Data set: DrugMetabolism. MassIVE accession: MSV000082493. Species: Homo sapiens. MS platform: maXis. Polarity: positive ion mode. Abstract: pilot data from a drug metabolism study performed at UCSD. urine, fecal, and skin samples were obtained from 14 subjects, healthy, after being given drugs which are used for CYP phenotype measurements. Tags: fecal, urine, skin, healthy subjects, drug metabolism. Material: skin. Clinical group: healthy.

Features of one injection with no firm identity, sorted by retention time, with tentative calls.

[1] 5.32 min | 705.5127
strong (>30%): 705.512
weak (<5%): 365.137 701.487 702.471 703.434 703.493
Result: Best ion formula, uncertain: C36H74NaO11+. This ion alone may not settle the call.

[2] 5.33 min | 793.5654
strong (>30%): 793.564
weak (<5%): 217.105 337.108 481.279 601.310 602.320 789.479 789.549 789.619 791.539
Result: Best ion formula, uncertain: C40H82NaO13+. This ion alone may not settle the call.

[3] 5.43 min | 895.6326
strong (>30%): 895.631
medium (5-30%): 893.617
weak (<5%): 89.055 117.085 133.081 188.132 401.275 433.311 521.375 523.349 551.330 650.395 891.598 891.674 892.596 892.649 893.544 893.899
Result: Not annotated.
